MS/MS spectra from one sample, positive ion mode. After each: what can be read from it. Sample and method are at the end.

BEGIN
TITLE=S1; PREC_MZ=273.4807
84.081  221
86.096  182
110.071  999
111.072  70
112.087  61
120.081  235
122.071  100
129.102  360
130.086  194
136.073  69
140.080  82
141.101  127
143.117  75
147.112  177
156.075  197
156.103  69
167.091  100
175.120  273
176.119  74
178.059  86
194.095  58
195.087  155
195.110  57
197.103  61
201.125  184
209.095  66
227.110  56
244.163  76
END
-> No confident formula. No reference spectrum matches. RT 3.8 min.

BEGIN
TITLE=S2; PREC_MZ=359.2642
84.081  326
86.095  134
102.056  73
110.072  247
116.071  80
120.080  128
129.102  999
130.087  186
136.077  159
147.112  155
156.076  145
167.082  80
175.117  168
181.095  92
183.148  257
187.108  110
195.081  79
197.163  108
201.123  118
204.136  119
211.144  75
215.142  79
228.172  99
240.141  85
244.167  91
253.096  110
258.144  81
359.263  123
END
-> Tentative composition C17H35N4O4+. Confidence 0.80. RT 3.8 min.
Possible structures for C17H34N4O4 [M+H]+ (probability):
- Lys-Val-Leu, CC(C)CC(NC(=O)C(NC(=O)C(N)CCCCN)C(C)C)C(=O)O (0.15)
- Val-Lys-Ile, CCC(C)C(NC(=O)C(CCCCN)NC(=O)C(N)C(C)C)C(=O)O (0.07)
- valylisoleucyllysine, CCC(C)C(NC(=O)C(N)C(C)C)C(=O)NC(CCCCN)C(=O)O (0.05)
- Ile-Lys-Val, CCC(C)C(N)C(=O)NC(CCCCN)C(=O)NC(C(=O)O)C(C)C (0.05)
- not listed (0.68)
Annotated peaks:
- 84.081 C5H10N+
- 86.095 C5H12N+
- 102.056 C4H8NO2+
- 110.072 C5H8N3+
- 116.071 C5H10NO2+
- 120.080 C8H10N+
- 129.102 C6H13N2O+
- 130.087 C6H12NO2+
- 136.077 C8H10NO+
- 147.112 C6H15N2O2+
- 156.076 C6H10N3O2+
- 167.082 C8H11N2O2+
- 175.117 C6H15N4O2+
- 183.148 C10H19N2O+
- 187.108 C8H15N2O3+
- 195.081 C14H11O+
- 197.163 C11H21N2O+
- 201.123 C9H17N2O3+
- 211.144 C11H19N2O2+
- 215.142 C15H19O+
- 258.144 C11H20N3O4+
- 359.263 precursor

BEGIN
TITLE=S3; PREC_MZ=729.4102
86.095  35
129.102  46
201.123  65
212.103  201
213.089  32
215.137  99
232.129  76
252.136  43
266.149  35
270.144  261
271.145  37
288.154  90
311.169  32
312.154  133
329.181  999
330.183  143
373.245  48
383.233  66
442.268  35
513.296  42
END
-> Ion C32H57N8O11+, likely [M+H]+ of C32H56N8O11; structure open. Likely class: Polypeptides. Confidence 0.89. RT 3.8 min.
Annotated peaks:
- 129.102 C6H13N2O+
- 201.123 C9H17N2O3+
- 212.103 C9H14N3O3+

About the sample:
Organism or sample type: Mus musculus
Mass spectrometer: maXis
This injection: treatment: vehicle gavage; extract: methanol-water (7:3); method: C18 reverse phase, ESI positive, maXis Impact HD; background: antibiotic treated (ampicillin, vancomycin, neomycin, metronidazole); material: duodenum; health: healthy
Project: Antibiotic Mice All Tissue
